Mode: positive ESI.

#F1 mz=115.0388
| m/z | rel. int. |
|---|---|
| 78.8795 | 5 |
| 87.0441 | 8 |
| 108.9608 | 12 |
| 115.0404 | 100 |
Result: Best ion formula, uncertain: C5H7O3+. Retention time: 0.7 min.

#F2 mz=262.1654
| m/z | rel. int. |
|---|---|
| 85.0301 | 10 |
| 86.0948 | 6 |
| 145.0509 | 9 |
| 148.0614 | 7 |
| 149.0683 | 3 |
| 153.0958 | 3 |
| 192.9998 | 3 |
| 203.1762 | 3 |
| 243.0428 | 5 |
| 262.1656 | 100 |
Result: Best ion formula, uncertain: C12H24NO5+. A better scan would help confirm this. Retention time: 0.8 min.

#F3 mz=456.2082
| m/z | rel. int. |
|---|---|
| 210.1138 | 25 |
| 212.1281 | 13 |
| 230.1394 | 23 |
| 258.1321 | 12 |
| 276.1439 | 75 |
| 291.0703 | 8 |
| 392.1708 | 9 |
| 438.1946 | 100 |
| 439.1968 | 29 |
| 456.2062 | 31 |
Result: Best ion formula, uncertain: C18H34NO12+. A better scan would help confirm this. Retention time: 0.9 min.

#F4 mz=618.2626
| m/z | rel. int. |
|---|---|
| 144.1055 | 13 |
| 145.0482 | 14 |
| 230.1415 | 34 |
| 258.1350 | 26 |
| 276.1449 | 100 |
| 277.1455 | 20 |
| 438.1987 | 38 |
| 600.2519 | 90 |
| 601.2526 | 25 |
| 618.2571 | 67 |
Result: Precursor loses H2O to 600.2519, C6H12O6 to 438.1987. Candidate ion formulas, none certain: C31H38F2N3O8+ 0.50. Retention time: 0.9 min.

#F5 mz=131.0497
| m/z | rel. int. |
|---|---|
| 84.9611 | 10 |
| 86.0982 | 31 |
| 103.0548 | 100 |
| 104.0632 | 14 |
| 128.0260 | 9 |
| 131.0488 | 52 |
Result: Precursor loses CO to 103.0548. Fragments with one fitting formula: 103.0548 C8H7+. Retention time: 0.9 min.

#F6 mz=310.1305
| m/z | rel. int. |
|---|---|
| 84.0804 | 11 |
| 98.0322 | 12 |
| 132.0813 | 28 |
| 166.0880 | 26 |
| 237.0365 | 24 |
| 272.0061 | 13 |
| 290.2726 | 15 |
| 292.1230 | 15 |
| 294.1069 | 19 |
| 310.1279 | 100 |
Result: Composition C15H20NO6+; not identified further. A better scan would help confirm this. Retention time: 1.0 min.

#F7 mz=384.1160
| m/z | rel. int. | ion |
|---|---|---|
| 136.0600 | 20 |  |
| 161.0486 | 12 | C9H7NO2+• |
| 162.0783 | 47 | C7H8N5+ |
| 163.0851 | 21 |  |
| 192.0510 | 42 | C6H10NO6+ |
| 205.0984 | 13 | C11H13N2O2+ |
| 252.0729 | 100 |  |
| 253.0701 | 16 |  |
| 295.0417 | 14 |  |
| 384.1169 | 69 | precursor |
Result: [M+H]+ of C14H17N5O8, probably S-N6-succinyladenosine, O=C(O)CC(Nc1ncnc2c1ncn2C1OC(CO)C(O)C1O)C(=O)O. Class: Purine nucleosides. Retention time: 1.5 min.
Possible structures for C14H17N5O8 [M+H]+ (probability): S-N6-succinyladenosine, O=C(O)CC(Nc1ncnc2c1ncn2C1OC(CO)C(O)C1O)C(=O)O (0.84); not listed (0.16)

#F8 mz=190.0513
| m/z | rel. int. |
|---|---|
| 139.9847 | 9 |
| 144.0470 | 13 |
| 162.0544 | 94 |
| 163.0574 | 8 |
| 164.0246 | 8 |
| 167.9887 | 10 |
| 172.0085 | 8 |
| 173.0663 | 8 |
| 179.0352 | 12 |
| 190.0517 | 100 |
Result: Best ion formula, uncertain: C10H8NO3+. A better scan would help confirm this. Retention time: 2.7 min.

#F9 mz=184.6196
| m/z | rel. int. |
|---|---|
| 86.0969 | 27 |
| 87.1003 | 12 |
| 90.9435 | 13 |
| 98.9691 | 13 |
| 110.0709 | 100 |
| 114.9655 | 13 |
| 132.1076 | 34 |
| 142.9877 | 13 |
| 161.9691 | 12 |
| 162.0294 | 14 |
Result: Unassigned. Retention time: 3.0 min.

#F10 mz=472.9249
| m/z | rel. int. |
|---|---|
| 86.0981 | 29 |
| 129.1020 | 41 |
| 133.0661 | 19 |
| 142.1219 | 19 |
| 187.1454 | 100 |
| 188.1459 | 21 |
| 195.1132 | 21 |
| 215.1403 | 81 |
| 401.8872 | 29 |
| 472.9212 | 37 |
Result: Not annotated. Retention time: 3.4 min.

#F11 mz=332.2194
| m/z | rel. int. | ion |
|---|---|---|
| 129.1065 | 12 |  |
| 132.1045 | 44 |  |
| 149.0579 | 15 | C7H7N3O+• |
| 173.1308 | 44 |  |
| 183.1124 | 14 | C9H15N2O2+ |
| 201.1265 | 81 | C12H15N3+• |
| 233.1507 | 100 | C10H21N2O4+ (loss of C5H9NO) |
| 234.1555 | 16 |  |
| 330.1610 | 17 |  |
| 332.2184 | 62 | precursor |
Result: Best ion formula, uncertain: C15H30N3O5+. Retention time: 3.5 min.
Possible structures for C15H29N3O5 [M+H]+ (probability): Ser-Leu-Leu, CC(C)CC(NC(=O)C(CC(C)C)NC(=O)C(N)CO)C(=O)O (0.13); Ser-Ile-Ile, CCC(C)C(NC(=O)C(NC(=O)C(N)CO)C(C)CC)C(=O)O (0.06); Ser-Leu-Ile, CCC(C)C(NC(=O)C(CC(C)C)NC(=O)C(N)CO)C(=O)O (0.04); Ser-Ile-Leu, CCC(C)C(NC(=O)C(N)CO)C(=O)NC(CC(C)C)C(=O)O (0.04); Thr-Val-Ile, CCC(C)C(NC(=O)C(NC(=O)C(N)C(C)O)C(C)C)C(=O)O (0.04); not listed (0.69)

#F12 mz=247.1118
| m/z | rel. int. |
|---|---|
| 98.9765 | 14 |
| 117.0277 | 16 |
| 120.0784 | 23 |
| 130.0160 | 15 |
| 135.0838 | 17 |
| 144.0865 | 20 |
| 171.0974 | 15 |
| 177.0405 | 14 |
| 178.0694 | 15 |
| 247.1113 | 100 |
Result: Best ion formula, uncertain: C10H19N2O3S+. A better scan would help confirm this. Retention time: 3.6 min.

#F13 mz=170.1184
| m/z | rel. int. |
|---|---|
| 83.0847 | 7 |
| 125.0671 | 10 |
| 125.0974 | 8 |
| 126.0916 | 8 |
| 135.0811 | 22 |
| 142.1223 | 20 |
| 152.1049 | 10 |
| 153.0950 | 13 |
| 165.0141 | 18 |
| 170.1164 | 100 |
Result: Precursor loses H2O + NH3 to 135.0811, CH3NO to 125.0974. Fragments with one fitting formula: 125.0974 C8H13O+. Retention time: 3.7 min.

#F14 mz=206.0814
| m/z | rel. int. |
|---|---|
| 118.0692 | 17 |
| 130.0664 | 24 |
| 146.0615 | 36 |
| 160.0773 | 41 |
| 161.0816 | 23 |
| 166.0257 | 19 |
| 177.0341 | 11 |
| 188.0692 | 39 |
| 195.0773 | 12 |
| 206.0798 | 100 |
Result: Precursor loses C2H4O2 to 146.0615. Fragments with one fitting formula: 130.0664 C9H8N+. Often a marker: 130.0664 (indole methylene); isomers are possible. Retention time: 3.9 min.

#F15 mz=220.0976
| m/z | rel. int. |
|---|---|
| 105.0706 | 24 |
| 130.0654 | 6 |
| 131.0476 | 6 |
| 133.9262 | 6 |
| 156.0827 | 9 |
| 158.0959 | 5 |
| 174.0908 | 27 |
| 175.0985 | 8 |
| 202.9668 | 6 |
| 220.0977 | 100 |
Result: Composition C12H14NO3+; not identified further. A better scan would help confirm this. Retention time: 3.9 min.

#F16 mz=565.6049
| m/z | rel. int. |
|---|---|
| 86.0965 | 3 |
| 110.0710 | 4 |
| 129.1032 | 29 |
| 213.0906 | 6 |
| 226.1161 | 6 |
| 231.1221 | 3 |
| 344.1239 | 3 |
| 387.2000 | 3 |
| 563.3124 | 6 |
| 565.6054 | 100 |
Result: Fragments with one fitting formula: 129.1032 C6H13N2O+, 110.0710 C5H8N3+, 86.0965 C5H12N+. Retention time: 4.1 min.

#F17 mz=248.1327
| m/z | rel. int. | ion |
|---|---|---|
| 122.0274 | 92 | C3H8NO2S+ |
| 125.0997 | 14 |  |
| 127.1136 | 61 |  |
| 159.0837 | 100 | C8H15OS+ (loss of C3H7NO2) |
| 160.0829 | 14 |  |
| 177.0268 | 18 |  |
| 222.0374 | 16 |  |
| 231.1083 | 12 |  |
| 232.1371 | 12 |  |
| 248.1311 | 42 | precursor |
Result: Best ion formula, uncertain: C11H22NO3S+. Retention time: 4.2 min.

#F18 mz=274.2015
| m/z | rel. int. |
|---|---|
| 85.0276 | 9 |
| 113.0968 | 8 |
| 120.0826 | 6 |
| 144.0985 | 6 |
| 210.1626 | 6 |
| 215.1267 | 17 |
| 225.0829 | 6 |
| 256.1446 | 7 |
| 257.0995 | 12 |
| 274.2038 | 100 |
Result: Best ion formula, uncertain: C14H28NO4+. Retention time: 4.3 min.

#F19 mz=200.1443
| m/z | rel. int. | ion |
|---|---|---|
| 83.0113 | 2 |  |
| 128.0519 | 2 |  |
| 153.1249 | 2 |  |
| 154.1714 | 1 |  |
| 157.0815 | 1 |  |
| 167.0754 | 2 |  |
| 170.0961 | 15 | C12H12N+ (loss of C2H6) |
| 170.9781 | 1 |  |
| 171.1020 | 6 |  |
| 200.1441 | 100 | precursor |
Result: Ion C14H18N+, likely [M+H]+ of C14H17N; structure open. Retention time: 4.4 min.
Possible structures for C14H17N [M+H]+ (probability): 4a,9-dimethyl-3,4-dihydro-2H-carbazole, CN1C2=CCCCC2(C)c2ccccc21 (0.09); 2,4-dimethyl-8-propylquinoline, CCCc1cccc2c(C)cc(C)nc12 (0.07); not listed (0.84)

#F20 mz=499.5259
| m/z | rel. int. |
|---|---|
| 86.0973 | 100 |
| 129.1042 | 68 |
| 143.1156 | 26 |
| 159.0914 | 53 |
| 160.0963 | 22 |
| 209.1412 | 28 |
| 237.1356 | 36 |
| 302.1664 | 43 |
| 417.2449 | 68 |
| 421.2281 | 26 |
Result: Fragments with one fitting formula: 86.0973 C5H12N+. Often a marker: 86.0973 (leucine or isoleucine immonium); isomers are possible. Retention time: 4.5 min.

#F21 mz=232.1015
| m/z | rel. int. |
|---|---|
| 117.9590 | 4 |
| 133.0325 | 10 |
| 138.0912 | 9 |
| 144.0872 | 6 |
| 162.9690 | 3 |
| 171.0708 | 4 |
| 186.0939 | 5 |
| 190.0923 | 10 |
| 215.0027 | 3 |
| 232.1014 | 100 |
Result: Best ion formula, uncertain: C10H18NO3S+. A better scan would help confirm this. Retention time: 4.6 min.

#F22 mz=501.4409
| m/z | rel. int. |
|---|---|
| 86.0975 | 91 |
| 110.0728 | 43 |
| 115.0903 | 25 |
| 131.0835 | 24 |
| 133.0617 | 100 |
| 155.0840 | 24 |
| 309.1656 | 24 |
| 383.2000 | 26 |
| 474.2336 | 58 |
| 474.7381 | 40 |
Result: Fragments with one fitting formula: 86.0975 C5H12N+. Often a marker: 86.0975 (leucine or isoleucine immonium); isomers are possible. Retention time: 4.7 min.

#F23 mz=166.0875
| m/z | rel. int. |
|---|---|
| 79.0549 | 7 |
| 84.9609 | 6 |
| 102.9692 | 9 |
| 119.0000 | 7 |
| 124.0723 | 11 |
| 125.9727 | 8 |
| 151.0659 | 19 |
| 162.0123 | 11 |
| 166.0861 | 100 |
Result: Best ion formula, uncertain: C9H12NO2+. A better scan would help confirm this. Retention time: 5.3 min.

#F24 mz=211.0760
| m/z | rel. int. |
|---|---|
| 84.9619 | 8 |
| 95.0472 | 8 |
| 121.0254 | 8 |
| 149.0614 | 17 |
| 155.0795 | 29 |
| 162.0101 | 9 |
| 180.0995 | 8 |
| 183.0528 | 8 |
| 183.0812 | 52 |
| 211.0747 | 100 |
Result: Best ion formula, uncertain: C14H11O2+. Retention time: 5.5 min.

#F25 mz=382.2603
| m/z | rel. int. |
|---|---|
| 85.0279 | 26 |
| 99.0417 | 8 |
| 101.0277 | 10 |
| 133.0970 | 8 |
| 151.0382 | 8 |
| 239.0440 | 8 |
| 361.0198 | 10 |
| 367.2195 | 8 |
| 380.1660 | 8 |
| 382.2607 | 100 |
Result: Best ion formula, uncertain: C21H36NO5+. Retention time: 5.8 min.

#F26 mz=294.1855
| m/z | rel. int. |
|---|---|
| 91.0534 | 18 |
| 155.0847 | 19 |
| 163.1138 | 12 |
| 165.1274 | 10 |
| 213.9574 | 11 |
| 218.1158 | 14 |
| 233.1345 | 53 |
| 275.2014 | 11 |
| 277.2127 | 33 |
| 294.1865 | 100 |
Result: Best ion formula, uncertain: C20H24NO+. Retention time: 5.8 min.

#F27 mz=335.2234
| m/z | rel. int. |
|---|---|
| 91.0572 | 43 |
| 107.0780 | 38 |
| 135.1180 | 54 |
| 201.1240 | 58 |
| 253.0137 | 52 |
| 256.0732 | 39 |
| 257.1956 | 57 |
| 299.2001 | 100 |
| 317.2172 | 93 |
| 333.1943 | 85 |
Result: Best ion formula, uncertain: C20H31O4+. Some main peaks are unassigned, so the spectrum may be mixed. Retention time: 6.0 min.

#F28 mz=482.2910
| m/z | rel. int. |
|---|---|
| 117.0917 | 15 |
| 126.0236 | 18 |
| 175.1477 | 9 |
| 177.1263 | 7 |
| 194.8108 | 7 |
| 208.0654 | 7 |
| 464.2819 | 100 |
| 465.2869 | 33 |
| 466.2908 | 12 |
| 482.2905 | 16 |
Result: Precursor loses H2O to 464.2819. Retention time: 6.1 min.

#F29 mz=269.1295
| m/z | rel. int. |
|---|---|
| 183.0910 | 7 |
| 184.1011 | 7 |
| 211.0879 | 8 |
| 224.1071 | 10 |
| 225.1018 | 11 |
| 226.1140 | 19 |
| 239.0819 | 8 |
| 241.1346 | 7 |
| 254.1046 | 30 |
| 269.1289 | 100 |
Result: Ion C16H17N2O2+, likely [M+H]+ of C16H16N2O2; structure open. Retention time: 6.2 min.

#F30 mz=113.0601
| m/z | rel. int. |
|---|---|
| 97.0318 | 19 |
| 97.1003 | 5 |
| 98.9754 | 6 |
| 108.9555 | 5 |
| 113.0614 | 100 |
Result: Ion C6H9O2+, likely [M+H]+ of C6H8O2; structure open. Retention time: 6.4 min.

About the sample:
Sample origin: Mus musculus
Acquired on: maXis
Material: placenta
Treatment: saline, Streptococcus
Title: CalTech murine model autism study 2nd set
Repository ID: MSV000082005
